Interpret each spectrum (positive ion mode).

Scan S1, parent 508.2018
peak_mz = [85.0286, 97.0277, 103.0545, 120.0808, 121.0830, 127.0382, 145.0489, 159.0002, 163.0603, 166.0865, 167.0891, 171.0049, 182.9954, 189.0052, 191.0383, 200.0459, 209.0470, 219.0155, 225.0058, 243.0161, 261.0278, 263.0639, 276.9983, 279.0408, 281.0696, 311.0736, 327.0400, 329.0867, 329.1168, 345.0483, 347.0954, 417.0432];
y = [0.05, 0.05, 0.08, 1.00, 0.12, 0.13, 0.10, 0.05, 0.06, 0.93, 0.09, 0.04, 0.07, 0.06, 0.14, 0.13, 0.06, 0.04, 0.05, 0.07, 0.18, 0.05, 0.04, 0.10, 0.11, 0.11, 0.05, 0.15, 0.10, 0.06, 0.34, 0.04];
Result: Low-mass fragments fit 166.0865 C9H12NO2+, 163.0603 C6H11O5+, 120.0808 C8H10N+, 103.0545 C8H7+. Commonly read as 120.0808 (phenylalanine immonium), though other structures fit. Retention 0.6 min.

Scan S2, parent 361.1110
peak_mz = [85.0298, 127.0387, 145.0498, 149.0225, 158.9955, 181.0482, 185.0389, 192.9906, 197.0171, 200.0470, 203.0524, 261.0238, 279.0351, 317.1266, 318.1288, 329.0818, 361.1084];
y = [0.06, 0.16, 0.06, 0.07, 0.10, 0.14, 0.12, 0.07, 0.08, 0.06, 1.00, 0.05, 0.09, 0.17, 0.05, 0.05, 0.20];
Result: Tentative composition C13H22NaO10+. Estimated probability 0.56. Retention 1.0 min.
Annotated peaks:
  127.0387 C6H7O3+
  145.0498 C6H9O4+
  149.0225 C8H5O3+
  203.0524 C6H12NaO6+
  361.1084 C13H22NaO10+ precursor

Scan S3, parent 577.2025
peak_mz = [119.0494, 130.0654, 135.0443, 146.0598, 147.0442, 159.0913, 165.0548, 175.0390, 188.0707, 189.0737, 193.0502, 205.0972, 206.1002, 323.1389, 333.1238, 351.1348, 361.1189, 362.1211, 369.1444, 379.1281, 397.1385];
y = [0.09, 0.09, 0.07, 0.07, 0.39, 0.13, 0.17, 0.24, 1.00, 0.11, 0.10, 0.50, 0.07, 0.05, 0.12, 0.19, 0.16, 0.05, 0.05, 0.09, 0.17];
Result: Neutral losses: C6H12O6 to 397.1385. Low-mass fragments fit 159.0913 C10H11N2+, 130.0654 C9H8N+. Retention 3.7 min.

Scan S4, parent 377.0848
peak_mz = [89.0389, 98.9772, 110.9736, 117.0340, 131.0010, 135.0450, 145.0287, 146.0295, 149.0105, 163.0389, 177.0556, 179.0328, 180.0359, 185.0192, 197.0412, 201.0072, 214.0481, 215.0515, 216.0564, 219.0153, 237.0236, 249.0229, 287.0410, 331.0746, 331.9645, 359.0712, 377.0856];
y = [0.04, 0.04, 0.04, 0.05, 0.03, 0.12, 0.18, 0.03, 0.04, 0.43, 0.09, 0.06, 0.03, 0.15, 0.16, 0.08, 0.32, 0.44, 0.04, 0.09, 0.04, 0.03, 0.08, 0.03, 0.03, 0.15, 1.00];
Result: The ion is C16H18NaO9+. Retention 2.9 min.

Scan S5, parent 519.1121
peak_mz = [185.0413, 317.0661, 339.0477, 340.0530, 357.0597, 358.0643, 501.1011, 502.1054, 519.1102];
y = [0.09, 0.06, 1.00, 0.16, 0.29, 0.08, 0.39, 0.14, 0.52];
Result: Tentative composition C22H24NaO13+. Estimated probability 0.75. Retention 3.2 min.
Annotated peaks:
  185.0413 C6H10NaO5+
  317.0661 C16H13O7+
  339.0477 C16H12NaO7+
  357.0597 C18H13O8+
  501.1011 C22H22NaO12+
  519.1102 C22H24NaO13+ precursor

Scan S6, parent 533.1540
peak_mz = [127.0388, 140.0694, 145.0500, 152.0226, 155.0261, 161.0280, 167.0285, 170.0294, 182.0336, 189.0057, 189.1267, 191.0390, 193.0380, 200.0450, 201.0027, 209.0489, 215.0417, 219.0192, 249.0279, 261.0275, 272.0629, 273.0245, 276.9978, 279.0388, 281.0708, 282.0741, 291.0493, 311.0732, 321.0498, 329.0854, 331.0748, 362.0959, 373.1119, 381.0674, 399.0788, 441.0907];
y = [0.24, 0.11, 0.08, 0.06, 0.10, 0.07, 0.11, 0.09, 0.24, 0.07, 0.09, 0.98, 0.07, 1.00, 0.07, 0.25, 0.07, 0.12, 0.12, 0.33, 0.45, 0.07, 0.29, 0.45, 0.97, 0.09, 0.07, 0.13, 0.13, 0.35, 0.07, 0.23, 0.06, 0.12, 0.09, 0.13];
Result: Neutral losses: C12H20O10 to 209.0489. Low-mass fragments fit 127.0388 C6H7O3+. Retention 0.5 min.

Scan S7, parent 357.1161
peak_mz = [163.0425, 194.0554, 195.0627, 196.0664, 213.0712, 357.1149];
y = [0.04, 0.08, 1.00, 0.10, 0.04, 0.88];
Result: Ion C14H22NaO9+, likely [M+Na]+ of C14H22O9; structure open. A better scan would help confirm this. Estimated probability 0.88. Retention 2.8 min.
Annotated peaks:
  195.0627 C8H12NaO4+
  357.1149 C14H22NaO9+ precursor

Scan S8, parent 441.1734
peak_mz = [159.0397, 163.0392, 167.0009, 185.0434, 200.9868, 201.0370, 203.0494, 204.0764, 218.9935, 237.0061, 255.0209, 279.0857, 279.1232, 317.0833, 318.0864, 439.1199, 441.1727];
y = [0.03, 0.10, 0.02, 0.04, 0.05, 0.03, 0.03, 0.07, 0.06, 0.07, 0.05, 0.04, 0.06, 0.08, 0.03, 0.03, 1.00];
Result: Tentative composition C19H30NaO10+. Estimated probability 0.56. Retention 3.3 min.
Annotated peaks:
  163.0392 C9H7O3+
  200.9868 C3H5O10+
  201.0370 C6H10NaO6+
  204.0764 C10H13NaO3+•
  279.1232 C15H19O5+
  317.0833 C11H18NaO9+
  441.1727 C19H30NaO10+ precursor

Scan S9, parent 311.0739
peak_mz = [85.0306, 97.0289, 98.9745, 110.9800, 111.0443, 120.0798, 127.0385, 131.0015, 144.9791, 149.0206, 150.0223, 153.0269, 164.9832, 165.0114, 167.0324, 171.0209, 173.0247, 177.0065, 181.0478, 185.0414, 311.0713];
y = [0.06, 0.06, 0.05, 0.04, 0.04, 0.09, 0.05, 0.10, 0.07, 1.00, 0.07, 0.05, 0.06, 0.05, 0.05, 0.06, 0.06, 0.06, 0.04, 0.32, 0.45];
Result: Ion C12H16NaO8+, likely [M+Na]+ of C12H16O8; structure open. A better scan would help confirm this. Estimated probability 0.82. Retention 0.6 min.
Candidates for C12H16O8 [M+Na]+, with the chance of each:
  Cc1occc(=O)c1OC1OC(CO)C(O)C(O)C1O (12%)
  Glucosylisomaltol, CC(=O)c1occc1OC1OC(CO)C(O)C(O)C1O (4%)
  something else (84%)
Annotated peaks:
  97.0289 C5H5O2+
  111.0443 C6H7O2+
  127.0385 C6H7O3+
  149.0206 C6H6NaO3+
  167.0324 C6H8NaO4+
  181.0478 C7H10NaO4+
  185.0414 C6H10NaO5+
  311.0713 C12H16NaO8+ precursor

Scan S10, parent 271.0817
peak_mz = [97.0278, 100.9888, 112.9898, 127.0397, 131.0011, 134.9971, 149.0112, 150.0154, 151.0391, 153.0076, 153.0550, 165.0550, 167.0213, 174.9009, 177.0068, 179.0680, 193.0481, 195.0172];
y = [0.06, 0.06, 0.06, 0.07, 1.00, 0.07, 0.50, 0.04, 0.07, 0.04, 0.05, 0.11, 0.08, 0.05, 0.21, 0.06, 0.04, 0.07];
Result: Likely metal adduct ion. Estimated probability 0.53. Retention 1.2 min.

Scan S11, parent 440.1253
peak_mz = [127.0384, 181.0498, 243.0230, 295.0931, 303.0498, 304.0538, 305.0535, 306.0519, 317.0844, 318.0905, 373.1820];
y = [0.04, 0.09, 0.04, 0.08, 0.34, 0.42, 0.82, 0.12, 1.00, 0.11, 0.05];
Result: Candidate ion formulas, none certain: C20H23N3NaO5S+, score 0.09. Retention 3.1 min.

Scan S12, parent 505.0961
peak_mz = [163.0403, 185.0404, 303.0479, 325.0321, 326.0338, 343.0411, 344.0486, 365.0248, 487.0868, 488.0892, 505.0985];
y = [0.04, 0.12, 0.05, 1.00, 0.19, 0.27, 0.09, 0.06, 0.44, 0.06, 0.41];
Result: Ion C21H22NaO13+, likely [M+Na]+ of C21H22O13; structure open. Estimated probability 0.74. Retention 3.0 min.
Annotated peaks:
  303.0479 C13H12NaO7+
  325.0321 C15H10NaO7+
  343.0411 C15H12NaO8+
  505.0985 C21H22NaO13+ precursor

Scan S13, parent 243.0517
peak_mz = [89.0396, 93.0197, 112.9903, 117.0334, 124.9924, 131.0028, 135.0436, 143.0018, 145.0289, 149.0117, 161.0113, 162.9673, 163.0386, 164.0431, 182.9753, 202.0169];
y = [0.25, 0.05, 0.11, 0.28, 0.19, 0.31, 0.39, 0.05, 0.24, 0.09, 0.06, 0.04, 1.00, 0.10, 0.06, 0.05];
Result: Reads as calcium adduct ion (CaC7H13N3O4+). Estimated probability 0.68. Retention 2.9 min.

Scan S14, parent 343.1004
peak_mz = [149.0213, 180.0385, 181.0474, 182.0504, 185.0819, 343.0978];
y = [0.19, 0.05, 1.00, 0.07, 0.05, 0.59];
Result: Tentative composition C13H20NaO9+. Estimated probability 0.72. Retention 1.2 min.
Annotated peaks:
  149.0213 C6H6NaO3+
  181.0474 C7H10NaO4+
  343.0978 C13H20NaO9+ precursor

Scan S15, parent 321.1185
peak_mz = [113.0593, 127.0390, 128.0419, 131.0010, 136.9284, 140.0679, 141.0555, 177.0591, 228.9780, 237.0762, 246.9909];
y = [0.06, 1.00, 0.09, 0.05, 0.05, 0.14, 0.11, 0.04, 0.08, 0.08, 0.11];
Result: Tentative composition C13H21O9+. This ion alone may not settle the call. Estimated probability 0.70. Retention 1.1 min.
Annotated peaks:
  113.0593 C6H9O2+
  127.0390 C6H7O3+
  141.0555 C7H9O3+
  237.0762 C12H13O5+

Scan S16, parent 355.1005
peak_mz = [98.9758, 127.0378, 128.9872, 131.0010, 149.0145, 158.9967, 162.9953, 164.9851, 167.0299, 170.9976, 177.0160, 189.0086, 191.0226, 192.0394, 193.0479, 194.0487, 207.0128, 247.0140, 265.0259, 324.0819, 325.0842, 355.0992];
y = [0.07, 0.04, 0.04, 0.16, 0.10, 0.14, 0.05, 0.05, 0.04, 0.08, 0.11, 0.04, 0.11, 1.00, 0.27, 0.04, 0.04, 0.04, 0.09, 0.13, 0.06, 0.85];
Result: Ion C14H20NaO9+, likely [M+Na]+ of C14H20O9; structure open. Likely class: Organooxygen compounds. Estimated probability 0.76. Retention 0.7 min.
Candidates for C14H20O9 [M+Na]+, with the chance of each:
  COc1ccc(O)c(OC2OC(CO)C(O)C(O)C2O)c1OC (14%)
  COc1c(OC2OC(CO)C(O)C(O)C2O)ccc(CO)c1O (4%)
  Leonuriside A, COc1cc(O)cc(OC)c1OC1OC(CO)C(O)C(O)C1O (4%)
  something else (78%)
Annotated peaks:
  177.0160 C7H6NaO4+
  192.0394 C8H9NaO4+•
  193.0479 C8H10NaO4+
  207.0128 C6H7O8+
  324.0819 C13H17NaO8+•
  355.0992 C14H20NaO9+ precursor

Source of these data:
Source given for the study: food metagenome
Mass spectrometer: maXis
Preparation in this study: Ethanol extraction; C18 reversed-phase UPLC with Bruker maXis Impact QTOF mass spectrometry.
Method: C18 RP-UPLC, Bruker maXis Impact QTOF
Material: food
Extract: ethanol
Data set: ONR - Human Diet - QTOF
Repository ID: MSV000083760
